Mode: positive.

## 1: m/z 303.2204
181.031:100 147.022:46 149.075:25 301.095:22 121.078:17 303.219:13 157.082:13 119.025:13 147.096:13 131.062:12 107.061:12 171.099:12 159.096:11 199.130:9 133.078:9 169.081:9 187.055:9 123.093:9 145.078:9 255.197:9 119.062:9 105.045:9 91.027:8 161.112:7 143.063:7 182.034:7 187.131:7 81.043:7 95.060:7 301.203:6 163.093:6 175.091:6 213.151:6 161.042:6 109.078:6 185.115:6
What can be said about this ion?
Small ions: 107.061 C6H7N2+, 95.060 C5H7N2+. No formula scored well. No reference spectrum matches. RT = 4.1 min

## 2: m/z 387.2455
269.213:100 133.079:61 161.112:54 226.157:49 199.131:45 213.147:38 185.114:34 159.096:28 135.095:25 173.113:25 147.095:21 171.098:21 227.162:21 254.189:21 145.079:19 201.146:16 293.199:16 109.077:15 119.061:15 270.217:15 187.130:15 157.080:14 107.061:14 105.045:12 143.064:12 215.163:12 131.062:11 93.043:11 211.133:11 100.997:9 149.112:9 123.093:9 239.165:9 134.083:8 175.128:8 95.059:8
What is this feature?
Small ions: 107.061 C6H7N2+, 105.045 C6H5N2+. No formula scored well. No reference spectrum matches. RT = 4.6 min

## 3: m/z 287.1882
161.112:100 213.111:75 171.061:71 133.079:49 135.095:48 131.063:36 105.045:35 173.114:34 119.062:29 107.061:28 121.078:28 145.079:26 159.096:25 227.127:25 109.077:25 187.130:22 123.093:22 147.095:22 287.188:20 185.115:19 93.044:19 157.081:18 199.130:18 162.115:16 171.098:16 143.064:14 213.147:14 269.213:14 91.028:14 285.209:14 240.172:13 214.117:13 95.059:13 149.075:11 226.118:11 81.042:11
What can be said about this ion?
Small ions: 109.077 C6H9N2+, 107.061 C6H7N2+, 105.045 C6H5N2+. No formula scored well. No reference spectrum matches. RT = 4.7 min

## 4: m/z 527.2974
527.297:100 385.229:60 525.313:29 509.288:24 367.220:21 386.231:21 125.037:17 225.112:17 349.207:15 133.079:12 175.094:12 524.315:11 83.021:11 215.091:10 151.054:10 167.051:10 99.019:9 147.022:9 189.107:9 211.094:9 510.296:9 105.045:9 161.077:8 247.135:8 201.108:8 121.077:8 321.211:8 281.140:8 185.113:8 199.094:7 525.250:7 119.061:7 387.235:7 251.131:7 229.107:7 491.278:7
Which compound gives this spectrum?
Small ions: 119.061 C7H7N2+, 105.045 C6H5N2+, 99.019 C3H3N2O2+. No formula scored well. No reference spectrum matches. RT = 4.1 min

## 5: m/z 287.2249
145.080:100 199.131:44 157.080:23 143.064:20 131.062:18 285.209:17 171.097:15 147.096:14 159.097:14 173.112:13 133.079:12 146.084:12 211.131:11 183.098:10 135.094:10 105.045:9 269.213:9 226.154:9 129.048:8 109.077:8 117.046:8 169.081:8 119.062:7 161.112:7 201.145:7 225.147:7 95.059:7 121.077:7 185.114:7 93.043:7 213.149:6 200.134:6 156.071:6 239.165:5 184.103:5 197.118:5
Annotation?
Small ions: 109.077 C6H9N2+, 105.045 C6H5N2+. No formula scored well. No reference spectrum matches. RT = 4.5 min

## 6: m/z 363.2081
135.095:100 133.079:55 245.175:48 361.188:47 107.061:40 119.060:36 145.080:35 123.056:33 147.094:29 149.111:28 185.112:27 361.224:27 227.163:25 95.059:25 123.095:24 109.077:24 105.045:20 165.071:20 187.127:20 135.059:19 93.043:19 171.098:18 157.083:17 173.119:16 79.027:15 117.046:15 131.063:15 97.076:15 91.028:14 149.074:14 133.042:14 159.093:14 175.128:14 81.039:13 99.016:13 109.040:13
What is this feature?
Small ions: 119.060 C7H7N2+, 109.040 C5H5N2O+, 97.076 C5H9N2+. No formula scored well. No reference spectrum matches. RT = 4.1 min

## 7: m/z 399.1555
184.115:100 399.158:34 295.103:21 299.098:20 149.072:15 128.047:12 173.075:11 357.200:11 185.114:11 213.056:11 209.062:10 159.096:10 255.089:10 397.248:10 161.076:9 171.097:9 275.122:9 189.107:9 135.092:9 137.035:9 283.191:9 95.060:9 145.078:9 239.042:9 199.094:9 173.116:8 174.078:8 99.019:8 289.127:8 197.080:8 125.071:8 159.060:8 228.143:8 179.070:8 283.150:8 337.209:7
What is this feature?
Small ions: 135.092 C8H11N2+, 125.071 C6H9N2O+, 99.019 C3H3N2O2+, 95.060 C5H7N2+. No formula scored well. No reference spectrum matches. RT = 3.8 min

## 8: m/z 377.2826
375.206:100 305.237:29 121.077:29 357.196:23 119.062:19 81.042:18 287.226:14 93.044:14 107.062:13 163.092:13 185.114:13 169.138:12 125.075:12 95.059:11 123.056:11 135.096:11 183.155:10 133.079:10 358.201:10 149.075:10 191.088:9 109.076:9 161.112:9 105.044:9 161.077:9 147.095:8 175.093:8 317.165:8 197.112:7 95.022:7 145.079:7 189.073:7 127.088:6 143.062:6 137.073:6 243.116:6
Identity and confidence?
Small ions: 109.076 C6H9N2+, 105.044 C6H5N2+, 93.044 C5H5N2+. No formula scored well. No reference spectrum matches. RT = 3.9 min

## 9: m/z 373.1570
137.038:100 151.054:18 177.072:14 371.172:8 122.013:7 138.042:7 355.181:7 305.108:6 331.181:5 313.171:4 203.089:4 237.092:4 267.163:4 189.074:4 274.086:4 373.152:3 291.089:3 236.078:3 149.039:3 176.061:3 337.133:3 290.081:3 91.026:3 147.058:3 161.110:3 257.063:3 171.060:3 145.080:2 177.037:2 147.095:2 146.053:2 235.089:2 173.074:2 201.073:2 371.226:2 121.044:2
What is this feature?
Ion formula probably C23H21N2O3+. This ion alone may not settle the call. RT = 3.9 min

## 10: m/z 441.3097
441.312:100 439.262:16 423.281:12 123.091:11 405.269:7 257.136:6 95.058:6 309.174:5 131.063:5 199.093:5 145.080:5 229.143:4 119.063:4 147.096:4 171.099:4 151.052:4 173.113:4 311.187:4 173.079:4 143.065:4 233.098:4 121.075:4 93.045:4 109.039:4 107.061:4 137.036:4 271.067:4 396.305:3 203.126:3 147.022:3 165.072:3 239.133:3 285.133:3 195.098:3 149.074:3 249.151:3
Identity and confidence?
Small ions: 123.091 C7H11N2+, 121.075 C7H9N2+, 109.039 C5H5N2O+. No formula scored well. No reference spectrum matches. RT = 4.3 min

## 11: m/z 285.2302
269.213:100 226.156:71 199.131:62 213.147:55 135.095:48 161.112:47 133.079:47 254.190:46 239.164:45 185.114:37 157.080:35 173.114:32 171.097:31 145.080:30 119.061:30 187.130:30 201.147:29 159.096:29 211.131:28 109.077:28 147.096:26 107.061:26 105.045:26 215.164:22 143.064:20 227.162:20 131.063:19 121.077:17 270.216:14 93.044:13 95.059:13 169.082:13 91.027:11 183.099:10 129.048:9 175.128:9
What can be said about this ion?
Neutral losses: C3H9N to 226.156. Small ions: 109.077 C6H9N2+, 107.061 C6H7N2+. No formula scored well. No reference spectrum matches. RT = 4.5 min

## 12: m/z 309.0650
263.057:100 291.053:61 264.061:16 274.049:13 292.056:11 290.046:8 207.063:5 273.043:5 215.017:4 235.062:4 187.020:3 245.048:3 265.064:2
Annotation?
Ion formula probably C14H14ClN2O4+. RT = 4.5 min.
Annotated peaks: m/z 291.053 C14H12ClN2O3+ (H2O lost) | m/z 274.049 C14H11ClN2O2+• | m/z 273.043 C14H10ClN2O2+ (2 H2O lost) | m/z 263.057 C13H12ClN2O2+ (CH2O2 lost)

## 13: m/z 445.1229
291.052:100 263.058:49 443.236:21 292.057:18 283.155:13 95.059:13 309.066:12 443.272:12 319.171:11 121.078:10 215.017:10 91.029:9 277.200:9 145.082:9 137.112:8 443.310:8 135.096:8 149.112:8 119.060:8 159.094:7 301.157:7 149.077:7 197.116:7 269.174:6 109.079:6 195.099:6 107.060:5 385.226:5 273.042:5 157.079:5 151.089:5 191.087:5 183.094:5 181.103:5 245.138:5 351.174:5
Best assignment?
Small ions: 119.060 C7H7N2+, 107.060 C6H7N2+, 91.029 C5H3N2+. No formula scored well. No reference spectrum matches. RT = 4.5 min

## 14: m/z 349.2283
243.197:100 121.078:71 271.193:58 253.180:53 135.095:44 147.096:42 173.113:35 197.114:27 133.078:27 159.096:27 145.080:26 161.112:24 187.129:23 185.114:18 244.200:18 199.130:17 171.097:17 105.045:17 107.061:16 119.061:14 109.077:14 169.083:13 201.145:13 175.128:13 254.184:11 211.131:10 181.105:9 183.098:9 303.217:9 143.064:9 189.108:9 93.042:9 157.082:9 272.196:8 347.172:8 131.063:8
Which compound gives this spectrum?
Small ions: 105.045 C6H5N2+. No formula scored well. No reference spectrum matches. RT = 4.4 min

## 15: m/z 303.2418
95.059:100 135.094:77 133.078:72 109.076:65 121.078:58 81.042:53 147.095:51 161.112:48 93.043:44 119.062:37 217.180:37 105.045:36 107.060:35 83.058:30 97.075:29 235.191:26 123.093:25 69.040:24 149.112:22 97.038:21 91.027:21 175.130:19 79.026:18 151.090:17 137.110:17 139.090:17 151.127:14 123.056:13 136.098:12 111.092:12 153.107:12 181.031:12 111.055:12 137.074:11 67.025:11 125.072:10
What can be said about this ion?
Small ions: 111.092 C6H11N2+, 111.055 C5H7N2O+, 109.076 C6H9N2+, 107.060 C6H7N2+, 105.045 C6H5N2+, 97.075 C5H9N2+. No formula scored well. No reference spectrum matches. RT = 4.4 min

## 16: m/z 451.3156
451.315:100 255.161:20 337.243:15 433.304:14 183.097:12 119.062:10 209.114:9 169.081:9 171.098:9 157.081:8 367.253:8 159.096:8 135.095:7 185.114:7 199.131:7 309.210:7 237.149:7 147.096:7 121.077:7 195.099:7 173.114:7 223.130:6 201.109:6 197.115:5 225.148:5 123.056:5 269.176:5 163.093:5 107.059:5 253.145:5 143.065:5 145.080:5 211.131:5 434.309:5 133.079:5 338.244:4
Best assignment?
Neutral losses: H2O to 433.304. No formula scored well. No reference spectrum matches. RT = 4.4 min

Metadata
Study organism: Several mushrooms species
Acquired on: impact HD
Study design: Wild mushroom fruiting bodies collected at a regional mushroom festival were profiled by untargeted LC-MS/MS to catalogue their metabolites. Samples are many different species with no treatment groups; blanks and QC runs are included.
Material: mushroom fruiting body tissue
Extract: methanol
Setting: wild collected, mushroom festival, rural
Study: Mount Pisgah Mushrooms 2019 Samples
MassIVE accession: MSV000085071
